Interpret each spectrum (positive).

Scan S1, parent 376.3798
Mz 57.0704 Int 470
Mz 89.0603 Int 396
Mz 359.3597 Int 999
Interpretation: Ion formula probably C22H50NO3+. Some main peaks are unassigned, so the spectrum may be mixed.

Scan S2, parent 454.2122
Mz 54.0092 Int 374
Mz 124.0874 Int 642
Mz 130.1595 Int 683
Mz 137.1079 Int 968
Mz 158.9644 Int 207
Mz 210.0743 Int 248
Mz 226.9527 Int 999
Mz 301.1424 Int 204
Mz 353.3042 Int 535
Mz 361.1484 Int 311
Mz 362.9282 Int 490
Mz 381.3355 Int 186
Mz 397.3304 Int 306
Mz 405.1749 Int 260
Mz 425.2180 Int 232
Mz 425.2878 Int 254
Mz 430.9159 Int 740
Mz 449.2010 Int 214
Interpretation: Small ions: 137.1079 C8H13N2+, 130.1595 C8H20N+.

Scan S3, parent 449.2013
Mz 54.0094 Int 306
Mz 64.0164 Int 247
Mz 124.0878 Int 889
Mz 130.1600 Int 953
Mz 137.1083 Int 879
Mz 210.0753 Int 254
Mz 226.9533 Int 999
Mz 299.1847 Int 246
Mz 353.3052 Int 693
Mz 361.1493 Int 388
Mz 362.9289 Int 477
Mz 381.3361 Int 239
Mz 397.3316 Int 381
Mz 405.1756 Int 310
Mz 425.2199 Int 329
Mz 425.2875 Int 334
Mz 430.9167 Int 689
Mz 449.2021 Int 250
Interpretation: Small ions: 137.1083 C8H13N2+, 130.1600 C8H20N+.

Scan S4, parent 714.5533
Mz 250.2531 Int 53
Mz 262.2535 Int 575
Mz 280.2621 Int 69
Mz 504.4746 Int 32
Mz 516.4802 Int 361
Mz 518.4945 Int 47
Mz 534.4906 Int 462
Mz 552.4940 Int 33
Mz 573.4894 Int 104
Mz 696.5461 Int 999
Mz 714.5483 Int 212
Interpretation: Composition C40H76NO9+; not identified further. Likely class: Sphingolipids.
Assigned peaks: m/z 250.2531 C17H32N+; m/z 262.2535 C18H32N+; m/z 516.4802 C34H62NO2+ (loss of C6H14O7); m/z 518.4945 C34H64NO2+ (loss of C6H12O7); m/z 534.4906 C34H64NO3+ (loss of C6H12O6); m/z 573.4894 C37H65O4+ (loss of C3H11NO5); m/z 714.5483 C40H76NO9+ precursor

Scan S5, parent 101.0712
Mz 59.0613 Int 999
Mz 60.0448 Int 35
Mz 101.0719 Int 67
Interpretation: Likely formula C4H8N2O ([M+H]+, ion C4H9N2O+). Likely class: Carboxylic acids and derivatives.
Assigned peaks: m/z 59.0613 C2H7N2+ (loss of C2H2O); m/z 101.0719 C4H9N2O+ precursor

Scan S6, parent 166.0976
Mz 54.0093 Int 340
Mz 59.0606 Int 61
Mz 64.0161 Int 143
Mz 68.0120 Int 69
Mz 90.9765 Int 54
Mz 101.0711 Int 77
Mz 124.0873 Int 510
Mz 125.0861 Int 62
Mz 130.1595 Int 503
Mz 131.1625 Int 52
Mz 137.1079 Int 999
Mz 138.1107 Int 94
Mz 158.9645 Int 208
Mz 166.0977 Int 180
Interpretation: Losses from the precursor: C2H2O to 124.0873. Small ions: 59.0606 C2H7N2+.

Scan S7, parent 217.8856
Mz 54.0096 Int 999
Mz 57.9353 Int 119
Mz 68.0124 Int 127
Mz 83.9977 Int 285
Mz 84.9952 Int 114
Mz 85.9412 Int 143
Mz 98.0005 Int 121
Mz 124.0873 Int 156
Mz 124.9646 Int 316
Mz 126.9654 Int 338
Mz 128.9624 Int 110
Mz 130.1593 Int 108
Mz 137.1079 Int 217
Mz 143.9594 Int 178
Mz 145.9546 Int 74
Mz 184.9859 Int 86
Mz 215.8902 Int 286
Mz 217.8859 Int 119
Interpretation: Unknown.

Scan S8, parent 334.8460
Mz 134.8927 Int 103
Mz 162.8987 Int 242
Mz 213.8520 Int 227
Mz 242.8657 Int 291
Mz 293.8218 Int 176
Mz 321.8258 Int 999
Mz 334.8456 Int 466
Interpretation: Likely inorganic or metal-containing ion.

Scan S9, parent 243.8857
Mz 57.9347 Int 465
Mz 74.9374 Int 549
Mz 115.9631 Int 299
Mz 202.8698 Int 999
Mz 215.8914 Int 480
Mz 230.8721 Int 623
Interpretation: Likely inorganic or metal-containing ion.

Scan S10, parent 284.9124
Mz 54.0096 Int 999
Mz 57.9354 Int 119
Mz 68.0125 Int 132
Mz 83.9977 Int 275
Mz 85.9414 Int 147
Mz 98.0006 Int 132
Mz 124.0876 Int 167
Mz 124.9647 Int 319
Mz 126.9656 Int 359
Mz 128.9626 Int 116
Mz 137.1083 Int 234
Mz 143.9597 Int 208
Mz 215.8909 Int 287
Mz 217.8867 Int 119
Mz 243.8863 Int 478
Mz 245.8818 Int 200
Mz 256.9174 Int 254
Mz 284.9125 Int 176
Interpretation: Likely inorganic or metal-containing ion.

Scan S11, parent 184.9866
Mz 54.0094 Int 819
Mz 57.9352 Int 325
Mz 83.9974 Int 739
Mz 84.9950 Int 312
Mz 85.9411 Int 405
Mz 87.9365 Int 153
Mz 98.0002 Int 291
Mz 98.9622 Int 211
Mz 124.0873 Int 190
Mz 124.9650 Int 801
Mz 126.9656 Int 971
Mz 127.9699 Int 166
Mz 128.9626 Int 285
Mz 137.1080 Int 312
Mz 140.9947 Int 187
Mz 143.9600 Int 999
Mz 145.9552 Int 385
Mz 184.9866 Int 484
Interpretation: Likely inorganic or metal-containing ion. A better scan would help confirm this.

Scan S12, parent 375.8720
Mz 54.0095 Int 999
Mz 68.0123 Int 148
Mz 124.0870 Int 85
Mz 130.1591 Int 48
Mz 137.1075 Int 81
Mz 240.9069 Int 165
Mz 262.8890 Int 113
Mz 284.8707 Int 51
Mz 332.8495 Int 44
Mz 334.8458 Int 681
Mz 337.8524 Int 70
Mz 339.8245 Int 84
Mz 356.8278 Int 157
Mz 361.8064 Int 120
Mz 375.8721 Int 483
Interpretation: Likely inorganic or metal-containing ion.

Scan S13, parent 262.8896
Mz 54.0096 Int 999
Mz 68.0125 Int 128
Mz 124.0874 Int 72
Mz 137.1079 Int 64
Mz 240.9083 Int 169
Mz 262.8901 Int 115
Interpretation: No confident match or formula.

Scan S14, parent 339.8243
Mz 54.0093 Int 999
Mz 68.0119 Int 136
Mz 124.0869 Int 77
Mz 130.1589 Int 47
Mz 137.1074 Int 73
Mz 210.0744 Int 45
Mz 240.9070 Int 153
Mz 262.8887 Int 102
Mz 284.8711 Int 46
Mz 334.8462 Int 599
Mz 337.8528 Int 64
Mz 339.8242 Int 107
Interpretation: Small ions: 137.1074 C8H13N2+, 124.0869 C6H10N3+.

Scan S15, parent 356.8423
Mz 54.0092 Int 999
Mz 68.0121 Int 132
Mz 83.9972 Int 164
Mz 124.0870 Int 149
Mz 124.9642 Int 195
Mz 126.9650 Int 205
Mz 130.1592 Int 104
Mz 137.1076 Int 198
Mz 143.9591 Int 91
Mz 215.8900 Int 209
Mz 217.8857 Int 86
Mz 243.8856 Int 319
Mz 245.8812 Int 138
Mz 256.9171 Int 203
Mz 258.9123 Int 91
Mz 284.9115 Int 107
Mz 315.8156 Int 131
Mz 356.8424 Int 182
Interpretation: Likely inorganic or metal-containing ion.

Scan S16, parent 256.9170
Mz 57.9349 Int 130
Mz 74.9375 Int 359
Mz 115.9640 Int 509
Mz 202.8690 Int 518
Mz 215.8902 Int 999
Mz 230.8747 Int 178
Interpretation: Likely inorganic or metal-containing ion.

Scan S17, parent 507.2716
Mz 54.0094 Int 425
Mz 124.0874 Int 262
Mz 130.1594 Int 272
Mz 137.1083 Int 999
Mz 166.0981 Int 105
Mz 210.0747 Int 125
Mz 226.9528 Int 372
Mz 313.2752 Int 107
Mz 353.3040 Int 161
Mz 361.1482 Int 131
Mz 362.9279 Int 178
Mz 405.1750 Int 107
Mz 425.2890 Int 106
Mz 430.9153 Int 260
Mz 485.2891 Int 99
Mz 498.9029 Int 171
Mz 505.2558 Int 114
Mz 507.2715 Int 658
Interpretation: Composition C22H45NaO9P+; not identified further. A better scan would help confirm this.

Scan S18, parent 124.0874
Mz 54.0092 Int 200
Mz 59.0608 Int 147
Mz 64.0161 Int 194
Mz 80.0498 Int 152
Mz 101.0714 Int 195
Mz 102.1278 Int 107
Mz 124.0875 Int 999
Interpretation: Likely formula C6H9N3 ([M+H]+, ion C6H10N3+).
Structure candidates for C6H9N3 [M+H]+, most likely first: benzene-1,2,4-triamine, Nc1ccc(N)c(N)c1, p=0.17; 2,3,3a,7a-tetrahydro-1H-pyrazolo[4,3-b]pyridine, C1=CC2NNCC2N=C1, p=0.03; none of these, p=0.80
Assigned peaks: m/z 59.0608 C2H7N2+ (loss of C4H3N); m/z 80.0498 C5H6N+ (loss of CH4N2); m/z 124.0875 C6H10N3+ precursor

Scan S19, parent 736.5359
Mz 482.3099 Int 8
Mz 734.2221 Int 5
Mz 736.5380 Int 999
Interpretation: Tentatively the lipid HexCer 34:2;O3 (C40H75NO9, [M+Na]+). Another ion of the same compound would help confirm this.

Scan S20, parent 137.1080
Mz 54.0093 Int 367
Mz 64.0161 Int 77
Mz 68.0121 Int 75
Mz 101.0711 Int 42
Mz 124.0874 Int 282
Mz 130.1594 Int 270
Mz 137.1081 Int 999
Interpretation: Ion formula probably C8H13N2+.

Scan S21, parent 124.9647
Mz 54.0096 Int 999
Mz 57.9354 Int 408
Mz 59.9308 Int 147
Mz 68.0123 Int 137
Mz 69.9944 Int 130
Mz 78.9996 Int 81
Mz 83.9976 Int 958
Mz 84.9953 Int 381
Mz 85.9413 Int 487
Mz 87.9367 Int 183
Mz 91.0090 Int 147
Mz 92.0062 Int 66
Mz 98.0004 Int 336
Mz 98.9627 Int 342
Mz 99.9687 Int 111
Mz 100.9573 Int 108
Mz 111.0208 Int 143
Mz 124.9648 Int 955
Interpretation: Likely inorganic or metal-containing ion. A better scan would help confirm this.

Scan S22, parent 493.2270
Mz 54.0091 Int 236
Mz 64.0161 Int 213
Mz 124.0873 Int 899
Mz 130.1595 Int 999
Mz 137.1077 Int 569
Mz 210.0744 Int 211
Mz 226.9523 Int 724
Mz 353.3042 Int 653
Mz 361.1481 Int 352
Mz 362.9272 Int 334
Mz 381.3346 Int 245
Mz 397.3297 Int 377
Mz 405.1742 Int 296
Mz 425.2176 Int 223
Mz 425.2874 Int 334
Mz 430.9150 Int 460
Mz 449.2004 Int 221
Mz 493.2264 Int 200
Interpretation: Small ions: 137.1077 C8H13N2+, 130.1595 C8H20N+.
